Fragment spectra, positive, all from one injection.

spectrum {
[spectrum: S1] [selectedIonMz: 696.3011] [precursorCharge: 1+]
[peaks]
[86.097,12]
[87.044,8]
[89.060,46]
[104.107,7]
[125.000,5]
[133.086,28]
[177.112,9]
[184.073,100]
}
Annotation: Formula candidates: C37H46NO12+ 0.24; C35H47NNaO12+ 0.09. Fragments with one fitting formula: 104.107 C5H14NO+, 89.060 C4H9O2+, 87.044 C4H7O2+, 86.097 C5H12N+. Possible markers: 89.060 (polyethylene glycol unit). Elutes at 165 s.

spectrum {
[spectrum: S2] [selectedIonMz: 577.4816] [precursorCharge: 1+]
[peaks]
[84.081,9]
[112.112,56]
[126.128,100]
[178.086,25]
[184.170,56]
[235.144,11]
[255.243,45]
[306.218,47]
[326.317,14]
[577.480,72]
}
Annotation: Formula candidates: C31H65N2O7+ 0.19. Fragments with one fitting formula: 126.128 C8H16N+, 112.112 C7H14N+, 84.081 C5H10N+. Elutes at 167 s.

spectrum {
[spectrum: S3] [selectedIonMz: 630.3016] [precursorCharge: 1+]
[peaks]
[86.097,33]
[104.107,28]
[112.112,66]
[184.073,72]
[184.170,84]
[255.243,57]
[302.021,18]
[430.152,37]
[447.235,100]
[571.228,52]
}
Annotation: Mass differences fit C3H9N to 571.228. Fragments with one fitting formula: 112.112 C7H14N+, 104.107 C5H14NO+, 86.097 C5H12N+. Possible markers: 104.107 (choline). Elutes at 170 s.

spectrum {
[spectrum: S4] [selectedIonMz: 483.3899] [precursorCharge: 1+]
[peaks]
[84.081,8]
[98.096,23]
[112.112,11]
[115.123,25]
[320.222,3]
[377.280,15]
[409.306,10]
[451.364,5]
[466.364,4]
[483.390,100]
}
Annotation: Likely formula C26H50N4O4 ([M+H]+, ion C26H51N4O4+). Elutes at 170 s.
Assigned peaks: 84.081 C5H10N+; 98.096 C6H12N+; 112.112 C7H14N+; 115.123 C6H15N2+; 409.306 C23H41N2O4+ (C3H10N2 lost); 451.364 C25H47N4O3+ (CH4O lost); 466.364 C26H48N3O4+ (NH3 lost); 483.390 C26H51N4O4+ precursor

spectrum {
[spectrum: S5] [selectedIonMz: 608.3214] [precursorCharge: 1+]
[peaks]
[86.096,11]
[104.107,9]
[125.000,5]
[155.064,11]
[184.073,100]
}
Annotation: Fragments with one fitting formula: 104.107 C5H14NO+, 86.096 C5H12N+. Elutes at 174 s.

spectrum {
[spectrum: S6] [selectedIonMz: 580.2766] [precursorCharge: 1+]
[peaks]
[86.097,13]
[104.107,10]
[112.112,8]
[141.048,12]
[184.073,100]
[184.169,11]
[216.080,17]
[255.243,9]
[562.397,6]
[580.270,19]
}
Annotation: Fragments with one fitting formula: 112.112 C7H14N+, 104.107 C5H14NO+, 86.097 C5H12N+. Elutes at 163 s.

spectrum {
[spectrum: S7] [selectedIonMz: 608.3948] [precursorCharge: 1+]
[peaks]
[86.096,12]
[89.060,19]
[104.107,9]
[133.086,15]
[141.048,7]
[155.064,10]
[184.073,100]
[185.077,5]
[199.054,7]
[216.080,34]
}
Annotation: Fragments with one fitting formula: 104.107 C5H14NO+, 89.060 C4H9O2+, 86.096 C5H12N+. Possible markers: 89.060 (polyethylene glycol unit). Elutes at 162 s.

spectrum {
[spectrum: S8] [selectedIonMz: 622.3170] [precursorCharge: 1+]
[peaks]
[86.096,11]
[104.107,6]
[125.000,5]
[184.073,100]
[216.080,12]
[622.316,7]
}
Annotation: Fragments with one fitting formula: 104.107 C5H14NO+, 86.096 C5H12N+. Elutes at 176 s.

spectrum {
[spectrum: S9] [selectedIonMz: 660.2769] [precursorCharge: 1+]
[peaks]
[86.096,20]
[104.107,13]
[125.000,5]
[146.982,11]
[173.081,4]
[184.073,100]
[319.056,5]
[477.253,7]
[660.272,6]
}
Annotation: Fragments with one fitting formula: 104.107 C5H14NO+, 86.096 C5H12N+. Elutes at 163 s.

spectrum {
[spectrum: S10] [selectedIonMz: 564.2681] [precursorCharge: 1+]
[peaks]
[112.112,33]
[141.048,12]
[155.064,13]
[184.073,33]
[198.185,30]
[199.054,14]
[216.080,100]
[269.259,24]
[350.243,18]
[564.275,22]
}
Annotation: Fragments with one fitting formula: 112.112 C7H14N+. Elutes at 169 s.

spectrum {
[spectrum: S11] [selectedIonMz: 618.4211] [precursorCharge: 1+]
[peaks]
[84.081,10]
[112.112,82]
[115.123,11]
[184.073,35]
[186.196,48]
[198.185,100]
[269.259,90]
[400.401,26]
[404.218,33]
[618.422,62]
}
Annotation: Fragments with one fitting formula: 115.123 C6H15N2+, 112.112 C7H14N+, 84.081 C5H10N+. Elutes at 172 s.

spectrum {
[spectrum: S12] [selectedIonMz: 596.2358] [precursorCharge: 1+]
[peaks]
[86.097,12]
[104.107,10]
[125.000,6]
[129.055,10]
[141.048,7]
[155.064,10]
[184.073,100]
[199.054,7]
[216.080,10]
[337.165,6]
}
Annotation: Fragments with one fitting formula: 104.107 C5H14NO+, 86.097 C5H12N+. Elutes at 173 s.

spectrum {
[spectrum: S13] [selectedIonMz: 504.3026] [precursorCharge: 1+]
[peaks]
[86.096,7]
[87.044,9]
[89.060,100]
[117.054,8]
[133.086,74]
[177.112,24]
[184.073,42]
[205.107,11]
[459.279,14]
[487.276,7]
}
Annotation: Mass differences fit CH3NO to 459.279. Fragments with one fitting formula: 117.054 C5H9O3+, 89.060 C4H9O2+, 87.044 C4H7O2+, 86.096 C5H12N+. Possible markers: 89.060 (polyethylene glycol unit). Elutes at 163 s.

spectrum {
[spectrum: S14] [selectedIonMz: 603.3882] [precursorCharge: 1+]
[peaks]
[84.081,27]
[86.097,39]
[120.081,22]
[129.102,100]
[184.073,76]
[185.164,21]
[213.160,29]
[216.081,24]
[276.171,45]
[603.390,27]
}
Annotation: Fragments with one fitting formula: 120.081 C8H10N+, 86.097 C5H12N+, 84.081 C5H10N+. Possible markers: 120.081 (phenylalanine immonium), 84.081 (lysine or pipecolate immonium). Elutes at 176 s.

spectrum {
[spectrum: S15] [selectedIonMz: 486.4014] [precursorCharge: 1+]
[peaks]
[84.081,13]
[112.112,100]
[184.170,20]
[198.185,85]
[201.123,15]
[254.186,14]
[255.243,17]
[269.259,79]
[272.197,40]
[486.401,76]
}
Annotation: Fragments with one fitting formula: 112.112 C7H14N+, 84.081 C5H10N+. Elutes at 169 s.

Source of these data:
Sample origin: Tunicata
Mass spectrometer: 6545 Q-TOF LC/MS
Preparation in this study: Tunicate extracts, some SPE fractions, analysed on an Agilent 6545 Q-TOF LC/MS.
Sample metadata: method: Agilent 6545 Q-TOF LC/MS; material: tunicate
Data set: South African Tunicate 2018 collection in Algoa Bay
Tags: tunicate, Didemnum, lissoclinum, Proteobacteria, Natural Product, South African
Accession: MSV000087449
